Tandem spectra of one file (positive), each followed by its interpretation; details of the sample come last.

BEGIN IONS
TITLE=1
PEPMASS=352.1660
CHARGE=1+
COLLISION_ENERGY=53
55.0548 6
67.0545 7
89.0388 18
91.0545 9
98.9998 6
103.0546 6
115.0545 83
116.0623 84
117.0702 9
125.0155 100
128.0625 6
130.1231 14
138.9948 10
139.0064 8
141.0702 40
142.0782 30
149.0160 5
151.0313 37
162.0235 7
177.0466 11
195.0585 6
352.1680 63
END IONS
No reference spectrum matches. Formula candidates: C19H27ClNO3+ (94% of fragment height). Observed at 1.1 min.

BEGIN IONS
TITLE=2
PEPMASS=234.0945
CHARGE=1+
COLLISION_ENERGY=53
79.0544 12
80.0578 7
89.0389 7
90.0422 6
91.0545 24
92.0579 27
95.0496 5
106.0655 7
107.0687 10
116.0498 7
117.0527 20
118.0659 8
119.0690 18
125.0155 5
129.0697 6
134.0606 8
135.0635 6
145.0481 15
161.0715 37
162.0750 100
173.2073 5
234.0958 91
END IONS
The ion is C12H13N2O3+. What was isolated is the M+1 isotope of that ion. Observed at 1.4 min.

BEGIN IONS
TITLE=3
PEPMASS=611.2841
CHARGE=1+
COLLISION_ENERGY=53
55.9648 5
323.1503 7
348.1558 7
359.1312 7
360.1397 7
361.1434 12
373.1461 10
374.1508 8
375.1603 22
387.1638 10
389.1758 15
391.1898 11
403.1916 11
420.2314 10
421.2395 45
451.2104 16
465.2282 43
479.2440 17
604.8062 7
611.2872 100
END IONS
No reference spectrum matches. No formula scored well. Neutral losses: C5H8O4 to 479.2440, C6H10O4 to 465.2282. Observed at 1.5 min.

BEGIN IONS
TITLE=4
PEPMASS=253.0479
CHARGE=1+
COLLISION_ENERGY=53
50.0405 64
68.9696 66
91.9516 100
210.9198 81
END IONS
Likely inorganic or metal-containing ion. Observed at 3.5 min.

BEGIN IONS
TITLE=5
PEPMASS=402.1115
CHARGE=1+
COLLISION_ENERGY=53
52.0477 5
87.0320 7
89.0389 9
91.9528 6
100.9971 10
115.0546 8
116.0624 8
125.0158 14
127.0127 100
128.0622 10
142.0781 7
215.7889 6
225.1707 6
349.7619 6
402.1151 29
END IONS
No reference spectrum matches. No formula scored well. Observed at 4.4 min.

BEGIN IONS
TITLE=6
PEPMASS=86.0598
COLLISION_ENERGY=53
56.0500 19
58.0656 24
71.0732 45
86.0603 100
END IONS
C4H8NO+; most likely C4H7NO as [M+H]+. No structure assigned. The spectrum may be mixed. Observed at 4.4 min.

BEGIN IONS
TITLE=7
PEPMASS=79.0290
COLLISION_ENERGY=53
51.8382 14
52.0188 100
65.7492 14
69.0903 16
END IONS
C4H3N2+; most likely C4H2N2 as [M+H]+. No structure assigned. A better scan would help confirm this. Observed at 4.4 min.
Fragment ions: 52.0188 C3H2N+ loss of HCN

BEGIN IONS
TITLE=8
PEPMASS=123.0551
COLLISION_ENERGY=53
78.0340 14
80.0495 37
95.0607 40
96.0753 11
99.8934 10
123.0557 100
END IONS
C6H7N2O+; most likely C6H6N2O as [M+H]+. No structure assigned. Observed at 4.5 min.
Structure candidates for C6H6N2O [M+H]+, most likely first: Nicotinamide, NC(=O)c1cccnc1: 0.30; Isonicotinamide, NC(=O)c1ccncc1: 0.06; something else: 0.64
Fragment ions: 78.0340 C5H4N+ loss of CH3NO; 80.0495 C5H6N+ loss of HNCO; 95.0607 C5H7N2+ loss of CO; 123.0557 C6H7N2O+ (precursor)

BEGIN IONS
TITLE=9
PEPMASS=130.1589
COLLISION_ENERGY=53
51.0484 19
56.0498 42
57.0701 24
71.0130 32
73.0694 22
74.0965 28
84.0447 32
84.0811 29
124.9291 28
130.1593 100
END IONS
The ion is C8H20N+. The spectrum may be mixed. Observed at 4.5 min.

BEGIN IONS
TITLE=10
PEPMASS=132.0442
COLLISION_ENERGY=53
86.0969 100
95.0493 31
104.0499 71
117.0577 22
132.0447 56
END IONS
The ion is C8H6NO+. This ion alone may not settle the call. Some main peaks are unassigned, so the spectrum may be mixed. The spectrum may be mixed. Observed at 4.5 min.

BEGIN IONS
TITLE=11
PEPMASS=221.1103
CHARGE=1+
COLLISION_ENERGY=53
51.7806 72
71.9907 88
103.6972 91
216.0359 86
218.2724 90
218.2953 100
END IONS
Best ion formula, uncertain: C12H17N2S+. Some main peaks are unassigned, so the spectrum may be mixed. Observed at 4.9 min.

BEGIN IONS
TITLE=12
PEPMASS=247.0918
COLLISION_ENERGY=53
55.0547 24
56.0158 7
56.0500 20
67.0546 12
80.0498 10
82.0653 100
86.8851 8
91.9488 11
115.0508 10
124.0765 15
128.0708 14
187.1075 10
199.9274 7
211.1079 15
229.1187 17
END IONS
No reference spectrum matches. Formula candidates: C9H15N2O6+ (62% of fragment height). The first would be C9H14N2O6 as [M+H]+. If C9H15N2O6+: fragments: 128.0708 C6H10NO2+, 124.0765 C7H10NO+, 115.0508 C4H7N2O2+, 82.0653 C5H8N+, 80.0498 C5H6N+, 67.0546 C5H7+, 56.0500 C3H6N+, 55.0547 C4H7+. The spectrum may be mixed. Observed at 5.2 min.

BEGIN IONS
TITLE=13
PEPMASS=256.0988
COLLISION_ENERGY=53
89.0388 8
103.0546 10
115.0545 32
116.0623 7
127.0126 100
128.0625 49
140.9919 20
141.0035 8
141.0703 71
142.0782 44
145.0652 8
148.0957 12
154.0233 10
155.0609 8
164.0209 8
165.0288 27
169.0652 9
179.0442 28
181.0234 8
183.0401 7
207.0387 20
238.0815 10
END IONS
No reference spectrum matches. No formula scored well. The spectrum may be mixed. Observed at 6.0 min.

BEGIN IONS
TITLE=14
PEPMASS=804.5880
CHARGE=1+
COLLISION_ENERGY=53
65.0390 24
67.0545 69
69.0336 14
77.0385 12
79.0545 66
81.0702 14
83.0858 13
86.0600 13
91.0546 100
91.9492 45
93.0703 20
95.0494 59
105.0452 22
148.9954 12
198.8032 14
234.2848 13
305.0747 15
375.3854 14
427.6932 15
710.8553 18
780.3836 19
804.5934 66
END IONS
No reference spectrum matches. No formula scored well. Observed at 6.8 min.

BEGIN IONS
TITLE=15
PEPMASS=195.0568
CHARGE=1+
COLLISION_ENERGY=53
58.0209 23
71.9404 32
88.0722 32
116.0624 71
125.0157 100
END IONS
The ion is C11H12ClO+. A better scan would help confirm this. Observed at 7.2 min.
Structure candidates for C11H13ClO2 [M+H-H2O]+, most likely first: 2-(4-chlorophenyl)oxan-2-ol, OC1(c2ccc(Cl)cc2)CCCCO1: 0.28; 5-(4-chlorophenyl)pentanoic acid, O=C(O)CCCCc1ccc(Cl)cc1: 0.03; something else: 0.69
Fragment ions: 116.0624 C9H8+•; 125.0157 C7H6Cl+ loss of C4H6O

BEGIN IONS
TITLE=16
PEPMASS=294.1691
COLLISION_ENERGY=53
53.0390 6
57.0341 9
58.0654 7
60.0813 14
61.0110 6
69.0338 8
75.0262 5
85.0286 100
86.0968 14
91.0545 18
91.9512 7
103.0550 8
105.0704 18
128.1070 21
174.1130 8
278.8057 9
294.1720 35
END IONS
The ion is C16H24NO4+. A better scan would help confirm this. The spectrum may be mixed. Observed at 7.2 min.
Fragment ions: 53.0390 C4H5+; 57.0341 C3H5O+; 58.0654 C3H8N+; 60.0813 C3H10N+; 69.0338 C4H5O+; 85.0286 C4H5O2+; 86.0968 C5H12N+; 91.0545 C7H7+; 103.0550 C8H7+ loss of C8H17NO4; 105.0704 C8H9+ loss of C8H15NO4; 128.1070 C7H14NO+ loss of C9H10O3; 174.1130 C8H16NO3+ loss of C8H8O; 294.1720 C16H24NO4+ (precursor)

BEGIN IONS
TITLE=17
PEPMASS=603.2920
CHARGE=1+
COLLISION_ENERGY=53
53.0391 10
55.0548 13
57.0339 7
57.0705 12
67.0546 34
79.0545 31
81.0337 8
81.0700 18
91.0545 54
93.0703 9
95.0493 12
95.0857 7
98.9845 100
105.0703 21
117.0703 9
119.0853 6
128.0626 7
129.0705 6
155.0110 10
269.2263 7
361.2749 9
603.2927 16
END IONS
A weak lead: LPI 20:4, C29H49O12P, [M+H-H2O]+. Observed at 8.0 min.
Fragment ions: 53.0391 C4H5+; 55.0548 C4H7+; 57.0339 C3H5O+; 57.0705 C4H9+; 67.0546 C5H7+; 79.0545 C6H7+; 81.0337 C5H5O+; 81.0700 C6H9+; 91.0545 C7H7+; 93.0703 C7H9+; 95.0493 C6H7O+; 95.0857 C7H11+; 98.9845 H4O4P+; 105.0703 C8H9+; 117.0703 C9H9+; 119.0853 C9H11+; 129.0705 C10H9+; 155.0110 C3H8O5P+; 269.2263 C20H29+; 361.2749 C23H37O3+; 603.2927 C29H48O11P+ (precursor)

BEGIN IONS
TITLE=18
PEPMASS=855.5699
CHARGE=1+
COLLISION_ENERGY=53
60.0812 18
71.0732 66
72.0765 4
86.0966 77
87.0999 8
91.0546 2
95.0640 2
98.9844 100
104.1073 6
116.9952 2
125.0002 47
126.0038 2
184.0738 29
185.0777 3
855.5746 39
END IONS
Likely the lipid PC 42:10 (C50H80NO8P, [M+H]+). What was isolated is the M+1 isotope of that ion. Observed at 8.2 min.

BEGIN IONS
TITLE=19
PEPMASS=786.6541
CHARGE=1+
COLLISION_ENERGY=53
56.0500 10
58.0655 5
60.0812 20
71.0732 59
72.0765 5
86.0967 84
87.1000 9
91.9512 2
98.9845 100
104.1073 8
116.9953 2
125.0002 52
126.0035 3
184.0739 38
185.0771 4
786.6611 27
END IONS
Likely the lipid SM 40:2;O2 (C45H90N2O6P, [M]+). What was isolated is the M+1 isotope of that ion. Observed at 8.9 min.

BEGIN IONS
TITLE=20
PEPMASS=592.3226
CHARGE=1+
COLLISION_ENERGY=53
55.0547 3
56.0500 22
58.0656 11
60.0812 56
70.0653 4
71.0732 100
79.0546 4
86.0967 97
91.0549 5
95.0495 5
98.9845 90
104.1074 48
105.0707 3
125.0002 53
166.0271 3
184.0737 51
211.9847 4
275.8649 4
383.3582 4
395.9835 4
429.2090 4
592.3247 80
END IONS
[M+H]+ of C28H50NO10P; a weak lead is 2-(prostaglandin H2)-glycero-3-phosphocholine, CCCCCC(O)C=CC1C2CC(OO2)C1CC=CCCCC(=O)OC(CO)COP(=O)([O-])OCC[N+](C)(C)C or something close to it. Class: Fatty Acyls. Observed at 9.7 min.
Structure candidates for C28H50NO10P [M+H]+, most likely first: 2-(prostaglandin H2)-glycero-3-phosphocholine, CCCCCC(O)C=CC1C2CC(OO2)C1CC=CCCCC(=O)OC(CO)COP(=O)([O-])OCC[N+](C)(C)C: 0.16; 2-(prostaglandin E2)-glycero-3-phosphocholine, CCCCCC(O)C=CC1C(O)CC(=O)C1CC=CCCCC(=O)OC(CO)COP(=O)([O-])OCC[N+](C)(C)C: 0.12; something else: 0.72
Fragment ions: 56.0500 C3H6N+; 58.0656 C3H8N+; 60.0812 C3H10N+; 79.0546 C6H7+; 86.0967 C5H12N+; 91.0549 C7H7+; 95.0495 C6H7O+; 98.9845 H4O4P+; 104.1074 C5H14NO+; 125.0002 C2H6O4P+; 184.0737 C5H15NO4P+; 592.3247 C28H51NO10P+ (precursor)

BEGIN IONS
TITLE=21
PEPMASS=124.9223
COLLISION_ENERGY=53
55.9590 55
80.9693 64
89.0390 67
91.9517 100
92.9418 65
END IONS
Likely inorganic or metal-containing ion. Observed at 10.7 min.

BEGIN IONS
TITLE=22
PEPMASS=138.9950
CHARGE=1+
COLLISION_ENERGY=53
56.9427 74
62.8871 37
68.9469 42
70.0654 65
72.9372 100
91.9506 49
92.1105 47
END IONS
Likely inorganic or metal-containing ion. Observed at 11.0 min.

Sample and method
Organism or sample type: Rattus norvegicus
Mass spectrometer: Thermo Q Exactive Orbitrap
Study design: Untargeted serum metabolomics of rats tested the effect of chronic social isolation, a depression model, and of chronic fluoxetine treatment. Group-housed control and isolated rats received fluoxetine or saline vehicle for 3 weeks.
Time: 3 weeks treatment
Treatment: vehicle (saline)
Health: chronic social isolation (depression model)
Material: serum
Sample metadata: group: Chronic social isolation
Dataset: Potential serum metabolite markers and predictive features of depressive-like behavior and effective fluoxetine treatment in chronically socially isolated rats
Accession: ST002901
